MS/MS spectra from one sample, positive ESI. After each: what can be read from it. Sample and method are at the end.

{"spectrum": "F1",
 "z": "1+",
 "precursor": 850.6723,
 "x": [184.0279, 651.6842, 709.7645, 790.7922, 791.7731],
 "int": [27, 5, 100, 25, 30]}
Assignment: Best ion formula, uncertain: C48H93NNaO9+. Another ion of the same compound would help confirm this. Observed at 62.7 min.

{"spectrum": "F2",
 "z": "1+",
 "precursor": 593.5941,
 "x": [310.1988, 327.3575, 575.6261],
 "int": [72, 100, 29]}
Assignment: Ion formula C38H77N2O2+; adduct and structure open. A better scan would help confirm this. Some main peaks are unassigned, so the spectrum may be mixed. Observed at 62.8 min.

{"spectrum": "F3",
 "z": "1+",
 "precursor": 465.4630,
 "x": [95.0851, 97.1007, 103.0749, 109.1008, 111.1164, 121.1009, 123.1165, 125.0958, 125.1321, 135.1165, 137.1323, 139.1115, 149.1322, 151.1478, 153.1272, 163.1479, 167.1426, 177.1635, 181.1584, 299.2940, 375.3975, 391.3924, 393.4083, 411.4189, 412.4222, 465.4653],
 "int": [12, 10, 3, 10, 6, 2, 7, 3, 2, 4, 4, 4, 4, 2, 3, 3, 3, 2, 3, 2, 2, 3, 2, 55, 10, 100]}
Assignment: Best ion formula, uncertain: C31H61O2+. Another ion of the same compound would help confirm this. Confidence 0.72. Observed at 62.8 min.
Fragment ions: 465.4653 C31H61O2+ precursor | 411.4189 C27H55O2+ | 393.4083 C27H53O+ | 391.3924 C27H51O+ | 181.1584 C12H21O+ | 167.1426 C11H19O+ | 163.1479 C12H19+ | 153.1272 C10H17O+ | 149.1322 C11H17+ | 139.1115 C9H15O+ | 137.1323 C10H17+ | 135.1165 C10H15+ | 125.1321 C9H17+ | 125.0958 C8H13O+ | 123.1165 C9H15+ | 121.1009 C9H13+ | 111.1164 C8H15+ | 109.1008 C8H13+ | 103.0749 C5H11O2+ | 97.1007 C7H13+ | 95.0851 C7H11+

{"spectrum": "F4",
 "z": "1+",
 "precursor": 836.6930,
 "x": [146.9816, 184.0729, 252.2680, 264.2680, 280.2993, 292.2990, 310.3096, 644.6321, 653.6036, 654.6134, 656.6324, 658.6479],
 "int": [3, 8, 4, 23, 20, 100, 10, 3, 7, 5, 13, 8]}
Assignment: A weak lead: HexCer 44:3;O2, C50H93NO8, [M+H]+. Confidence 0.65. Observed at 62.8 min.
Fragment ions: 658.6479 C44H84NO2+ | 656.6324 C44H82NO2+ | 653.6036 C41H81O5+ | 310.3096 C20H40NO+ | 292.2990 C20H38N+ | 280.2993 C19H38N+ | 264.2680 C18H34N+ | 252.2680 C17H34N+

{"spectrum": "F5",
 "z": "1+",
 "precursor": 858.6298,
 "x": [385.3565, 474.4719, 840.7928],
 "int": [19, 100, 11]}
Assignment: Ion formula C51H89NO7P+; adduct and structure open. A better scan would help confirm this. Observed at 63.0 min.

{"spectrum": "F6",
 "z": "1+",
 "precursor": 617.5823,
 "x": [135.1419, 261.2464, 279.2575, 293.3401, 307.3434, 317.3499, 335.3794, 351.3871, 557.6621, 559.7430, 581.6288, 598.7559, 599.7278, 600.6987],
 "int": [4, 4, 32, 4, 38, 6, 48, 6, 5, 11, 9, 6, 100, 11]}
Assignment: Best ion formula, uncertain: C41H77O3+. A better scan would help confirm this. Some main peaks are unassigned, so the spectrum may be mixed. Observed at 63.3 min.

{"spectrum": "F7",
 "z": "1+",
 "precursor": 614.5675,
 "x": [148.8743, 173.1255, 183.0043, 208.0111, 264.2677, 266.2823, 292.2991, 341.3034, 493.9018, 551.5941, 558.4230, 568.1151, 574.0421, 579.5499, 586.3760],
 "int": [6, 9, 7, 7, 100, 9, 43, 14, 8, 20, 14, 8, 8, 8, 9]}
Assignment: Ion formula C37H76NO5+; adduct and structure open. Likely class: Glycerolipids. A better scan would help confirm this. Confidence 0.95. Observed at 63.4 min.
Fragment ions: 341.3034 C21H41O3+ | 292.2991 C20H38N+ | 264.2677 C18H34N+

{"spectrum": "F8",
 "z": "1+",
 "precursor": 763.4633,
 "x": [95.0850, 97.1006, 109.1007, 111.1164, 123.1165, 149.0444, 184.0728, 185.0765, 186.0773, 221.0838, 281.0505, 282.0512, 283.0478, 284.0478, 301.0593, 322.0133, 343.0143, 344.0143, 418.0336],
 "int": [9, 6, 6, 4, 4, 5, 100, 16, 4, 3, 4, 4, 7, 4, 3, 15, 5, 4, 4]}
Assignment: Fragments with one fitting formula: 109.1007 C8H13+, 97.1006 C7H13+, 95.0850 C7H11+. Observed at 63.5 min.

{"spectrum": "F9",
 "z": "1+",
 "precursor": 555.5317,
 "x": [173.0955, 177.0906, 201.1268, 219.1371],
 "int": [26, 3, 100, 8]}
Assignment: Best ion formula, uncertain: C35H71O4+. A better scan would help confirm this. Observed at 63.6 min.

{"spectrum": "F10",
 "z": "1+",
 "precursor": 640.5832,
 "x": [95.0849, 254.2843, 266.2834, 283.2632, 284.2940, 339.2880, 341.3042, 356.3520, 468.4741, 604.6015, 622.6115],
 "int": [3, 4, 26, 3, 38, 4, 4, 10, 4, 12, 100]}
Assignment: Ion formula C39H78NO5+; adduct and structure open. Some main peaks are unassigned, so the spectrum may be mixed. Observed at 63.6 min.

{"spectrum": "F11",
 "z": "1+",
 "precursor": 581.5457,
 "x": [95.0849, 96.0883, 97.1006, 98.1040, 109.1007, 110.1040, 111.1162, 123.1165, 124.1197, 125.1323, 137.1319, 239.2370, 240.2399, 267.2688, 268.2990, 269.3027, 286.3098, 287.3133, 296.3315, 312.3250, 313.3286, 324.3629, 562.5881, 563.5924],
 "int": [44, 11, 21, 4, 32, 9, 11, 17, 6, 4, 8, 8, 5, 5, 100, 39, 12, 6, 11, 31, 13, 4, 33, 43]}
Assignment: Best ion formula, uncertain: C37H73O4+. Observed at 63.7 min.

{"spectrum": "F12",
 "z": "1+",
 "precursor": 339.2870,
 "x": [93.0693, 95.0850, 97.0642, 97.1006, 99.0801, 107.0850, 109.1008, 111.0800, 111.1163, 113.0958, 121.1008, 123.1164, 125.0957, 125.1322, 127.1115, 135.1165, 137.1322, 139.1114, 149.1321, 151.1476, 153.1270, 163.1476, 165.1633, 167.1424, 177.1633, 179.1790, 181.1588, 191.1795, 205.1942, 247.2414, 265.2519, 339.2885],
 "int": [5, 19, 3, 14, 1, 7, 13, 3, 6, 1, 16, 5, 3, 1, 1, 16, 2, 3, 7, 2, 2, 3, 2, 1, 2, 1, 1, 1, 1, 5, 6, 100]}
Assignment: Likely formula C21H40O4 ([M+H-H2O]+, ion C21H39O3+). Confidence 0.84. Observed at 63.8 min.
Fragment ions: 339.2885 C21H39O3+ precursor | 265.2519 C18H33O+ | 247.2414 C18H31+ | 191.1795 C14H23+ | 181.1588 C12H21O+ | 177.1633 C13H21+ | 167.1424 C11H19O+ | 165.1633 C12H21+ | 163.1476 C12H19+ | 153.1270 C10H17O+ | 151.1476 C11H19+ | 149.1321 C11H17+ | 139.1114 C9H15O+ | 137.1322 C10H17+ | 135.1165 C10H15+ | 125.1322 C9H17+ | 125.0957 C8H13O+ | 123.1164 C9H15+ | 121.1008 C9H13+ | 111.1163 C8H15+ | 111.0800 C7H11O+ | 109.1008 C8H13+ | 107.0850 C8H11+ | 97.1006 C7H13+ | 97.0642 C6H9O+ | 95.0850 C7H11+ | 93.0693 C7H9+

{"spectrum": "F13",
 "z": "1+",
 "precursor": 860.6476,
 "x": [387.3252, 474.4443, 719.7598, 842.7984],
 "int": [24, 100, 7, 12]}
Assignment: Ion formula C51H91NO7P+; adduct and structure open. A better scan would help confirm this. Observed at 63.8 min.

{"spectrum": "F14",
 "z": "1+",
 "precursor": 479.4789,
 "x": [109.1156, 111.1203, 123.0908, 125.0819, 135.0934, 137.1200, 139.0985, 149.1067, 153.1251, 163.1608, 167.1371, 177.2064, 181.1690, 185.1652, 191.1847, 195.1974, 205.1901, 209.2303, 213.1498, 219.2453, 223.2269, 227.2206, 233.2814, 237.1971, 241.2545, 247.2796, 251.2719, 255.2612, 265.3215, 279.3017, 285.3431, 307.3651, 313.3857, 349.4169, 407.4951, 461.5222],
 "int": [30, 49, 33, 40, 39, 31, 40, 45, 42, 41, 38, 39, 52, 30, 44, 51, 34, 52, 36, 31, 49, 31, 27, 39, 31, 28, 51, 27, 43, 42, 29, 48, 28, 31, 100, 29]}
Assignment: Best ion formula, uncertain: C32H63O2+. A better scan would help confirm this. Observed at 63.9 min.

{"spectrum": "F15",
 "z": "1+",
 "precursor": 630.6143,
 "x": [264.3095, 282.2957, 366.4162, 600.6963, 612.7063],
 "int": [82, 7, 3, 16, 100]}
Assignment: Ion formula C42H80NO2+; adduct and structure open. A better scan would help confirm this. Some main peaks are unassigned, so the spectrum may be mixed. Observed at 63.9 min.

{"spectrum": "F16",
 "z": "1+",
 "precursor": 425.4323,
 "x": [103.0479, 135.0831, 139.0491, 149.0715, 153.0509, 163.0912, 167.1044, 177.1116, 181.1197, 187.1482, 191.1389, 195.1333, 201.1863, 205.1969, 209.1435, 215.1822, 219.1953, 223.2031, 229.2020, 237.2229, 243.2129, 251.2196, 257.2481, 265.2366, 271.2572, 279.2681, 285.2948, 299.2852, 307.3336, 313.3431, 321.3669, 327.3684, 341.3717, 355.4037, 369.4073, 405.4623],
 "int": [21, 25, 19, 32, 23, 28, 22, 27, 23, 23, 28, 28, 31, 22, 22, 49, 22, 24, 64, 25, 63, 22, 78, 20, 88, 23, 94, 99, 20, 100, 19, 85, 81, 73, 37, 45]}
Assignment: Best ion formula, uncertain: C28H57O2+. Some main peaks are unassigned, so the spectrum may be mixed. Observed at 64.0 min.

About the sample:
Organism or sample type: Homo sapiens
Acquired on: LTQ Orbitrap Velos
Time: 7 hours
Material: Calu-3 2B4 cells
Treatment: MERS-CoV delta16 mutant infection
Method: lipidomics, positive mode
Study: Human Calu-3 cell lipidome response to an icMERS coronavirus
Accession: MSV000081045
